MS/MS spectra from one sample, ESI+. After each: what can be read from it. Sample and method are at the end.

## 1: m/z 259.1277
{"ms2": [[60.061, 7.1], [108.122, 7.2], [109.997, 16.9], [115.849, 5.8], [133.862, 6.5], [141.107, 6.0], [169.096, 100.0, "C8H13N2O2+ loss of C3H6O3"], [189.085, 6.8, "C7H13N2O4+ loss of C4H6O"], [196.768, 16.5], [229.117, 13.0, "C10H17N2O4+ loss of CH2O"], [233.135, 7.0]]}
What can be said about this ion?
Best ion formula, uncertain: C11H19N2O5+. (p = 0.72). Retention 1442 s.
Structure candidates for C11H18N2O5 [M+H]+, most likely first: 11% CC1OC(=O)C(C)OC(=O)C(CCCN)NC1=O (in silico); 89% something else

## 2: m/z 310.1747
{"ms2": [[81.928, 5.8], [109.993, 15.0], [126.055, 6.4, "C6H8NO2+ loss of C9H16N2O2"], [127.978, 5.5], [151.003, 5.5], [186.149, 4.5, "C10H20NO2+ loss of C5H4N2O2"], [195.112, 17.1, "C10H15N2O2+ loss of C5H9NO2"], [196.764, 13.8], [213.122, 100.0, "C10H17N2O3+ loss of C5H7NO"], [272.212, 5.4]]}
What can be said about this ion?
[M+H]+ of C15H23N3O4; a weak lead is Pro-Pro-Pro, O=C(O)C1CCCN1C(=O)C1CCCN1C(=O)C1CCCN1 or something close to it. (p = 0.60). Retention 592 s.
Structure candidates for C15H23N3O4 [M+H]+, most likely first: 60% Pro-Pro-Pro, O=C(O)C1CCCN1C(=O)C1CCCN1C(=O)C1CCCN1; 40% something else

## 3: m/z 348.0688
{"ms2": [[90.076, 6.6], [109.995, 15.1], [136.061, 100.0, "C5H6N5+"], [169.928, 5.3], [191.120, 5.5], [196.768, 14.6]]}
Which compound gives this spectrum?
Ion C10H15N5O7P+, likely [M+H]+ of C10H14N5O7P; structure open. (p = 0.70). Retention 681 s.
Structure candidates for C10H14N5O7P [M+H]+, most likely first: 28% 2'-Adenylic acid, Nc1ncnc2c1ncn2C1OC(CO)C(O)C1OP(=O)(O)O; 4% 3'-AMP, Nc1ncnc2c1ncn2C1OC(CO)C(OP(=O)(O)O)C1O; 68% something else

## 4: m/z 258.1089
{"ms2": [[63.020, 3.9], [64.011, 3.8], [104.106, 100.0, "C5H14NO+ loss of C3H7O5P"], [109.995, 12.9], [132.094, 4.2], [160.014, 4.2, "C5H7NO3P+ loss of C3H14O3"], [179.942, 5.1], [196.154, 4.0], [223.070, 9.4], [246.138, 4.3]]}
Identity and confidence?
Best ion formula, uncertain: C8H21NO6P+. Class: Glycerophospholipids. (p = 0.86). Retention 771 s.

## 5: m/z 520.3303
{"ms2": [[133.085, 13.4, "C6H13O3+"], [177.111, 34.1, "C8H17O4+"], [184.155, 4.8], [196.781, 10.1], [202.888, 4.8], [221.137, 25.1, "C10H21O5+"], [265.163, 27.9, "C12H25O6+"], [266.288, 4.0], [267.180, 6.1, "C12H27O6+"], [283.176, 11.1, "C12H27O7+"], [309.190, 43.7], [327.200, 10.1, "C14H31O8+ loss of C8H19NO4"], [353.217, 29.7], [371.226, 17.2, "C16H35O9+ loss of C6H15NO3"], [387.444, 3.4], [397.240, 32.5], [405.045, 4.2], [415.252, 76.3, "C18H39O10+ loss of C4H11NO2"], [459.278, 100.0, "C20H43O11+ loss of C2H7NO"], [485.294, 31.7, "C22H45O11+ loss of H2O + NH3"]]}
Identity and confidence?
[M+NH4]+ of C22H46O12; best candidate, uncertain: undecaethylene glycol, OCCOCCOCCOCCOCCOCCOCCOCCOCCOCCOCCO. Class: Organooxygen compounds. (p = 0.65). Retention 222 s.
Structure candidates for C22H46O12 [M+NH4]+, most likely first: 65% undecaethylene glycol, OCCOCCOCCOCCOCCOCCOCCOCCOCCOCCOCCO; 35% something else

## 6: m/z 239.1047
{"ms2": [[73.965, 4.9], [75.061, 5.3], [107.956, 6.5], [109.992, 14.4, "C4H2N2S+•"], [127.070, 5.5], [129.840, 7.3], [131.117, 100.0, "C6H15N2O+ loss of C2H4O3S"], [161.916, 6.3], [175.987, 6.4], [196.763, 15.3], [223.111, 7.1], [239.105, 23.9, "C8H19N2O4S+ precursor"]]}
What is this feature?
[M+H]+ of C8H18N2O4S; best candidate, uncertain: 4-(2-Hydroxyethyl)-1-piperazineethanesulfonic acid, O=S(=O)(O)CCN1CCN(CCO)CC1. Class: Diazinanes. A better scan would help confirm this. (p = 0.59). Retention 491 s.
Structure candidates for C8H18N2O4S [M+H]+, most likely first: 59% 4-(2-Hydroxyethyl)-1-piperazineethanesulfonic acid, O=S(=O)(O)CCN1CCN(CCO)CC1; 41% something else

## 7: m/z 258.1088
{"ms2": [[67.892, 5.5], [104.106, 100.0, "C5H14NO+ loss of C3H7O5P"], [109.995, 15.1], [115.838, 5.3], [196.767, 14.6], [210.252, 5.0], [228.945, 5.0]]}
Annotation?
Best ion formula, uncertain: C8H21NO6P+. Class: Glycerophospholipids. (p = 0.78). Retention 793 s.

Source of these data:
Sample origin: Schizosaccharomyces pombe
Mass spectrometer: LTQ Orbitrap Classic (Thermo Scientific)
Sample: material: cell extract
Dataset: MetaboLights MTBLS316 - GNPS Specific biomarkers for stochastic division patterns and starvation-induced quiescence under limited glucose levels in fission yeast
Keywords: Schizosaccharomyces pombe
Accession: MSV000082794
